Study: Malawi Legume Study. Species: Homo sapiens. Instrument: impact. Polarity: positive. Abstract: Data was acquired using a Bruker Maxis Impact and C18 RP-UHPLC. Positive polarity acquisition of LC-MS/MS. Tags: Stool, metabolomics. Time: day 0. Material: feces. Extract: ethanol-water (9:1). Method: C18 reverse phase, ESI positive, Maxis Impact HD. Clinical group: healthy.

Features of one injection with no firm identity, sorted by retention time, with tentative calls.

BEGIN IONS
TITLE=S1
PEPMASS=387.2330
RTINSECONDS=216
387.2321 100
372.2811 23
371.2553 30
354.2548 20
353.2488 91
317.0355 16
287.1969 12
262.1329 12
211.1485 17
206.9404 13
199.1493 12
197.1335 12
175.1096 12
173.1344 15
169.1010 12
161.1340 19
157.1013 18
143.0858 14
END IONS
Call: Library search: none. Formula: undetermined. Fragments with one fitting formula: 169.1010 C13H13+, 157.1013 C12H13+, 143.0858 C11H11+.

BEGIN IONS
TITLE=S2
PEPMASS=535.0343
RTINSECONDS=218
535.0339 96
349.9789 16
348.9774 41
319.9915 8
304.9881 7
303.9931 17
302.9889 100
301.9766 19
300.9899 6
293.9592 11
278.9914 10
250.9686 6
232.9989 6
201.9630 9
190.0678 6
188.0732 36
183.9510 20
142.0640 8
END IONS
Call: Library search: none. Tentative formulas, best first: C14H21N2O16P2+ 0.08.

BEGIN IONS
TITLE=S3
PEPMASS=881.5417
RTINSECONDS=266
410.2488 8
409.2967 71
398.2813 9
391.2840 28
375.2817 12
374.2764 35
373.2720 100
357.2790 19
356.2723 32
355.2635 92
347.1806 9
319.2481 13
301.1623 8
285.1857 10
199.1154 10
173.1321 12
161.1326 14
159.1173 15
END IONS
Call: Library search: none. Formula: undetermined. Fragments with one fitting formula: 161.1326 C12H17+, 159.1173 C12H15+.

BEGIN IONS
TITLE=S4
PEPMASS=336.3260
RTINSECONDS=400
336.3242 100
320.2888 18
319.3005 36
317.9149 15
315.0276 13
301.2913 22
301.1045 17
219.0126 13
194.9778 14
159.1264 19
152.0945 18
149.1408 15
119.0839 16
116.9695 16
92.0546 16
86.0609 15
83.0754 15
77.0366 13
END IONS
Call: Best ion formula, uncertain: C22H42NO+. Much of the strong signal is not assigned to this ion.
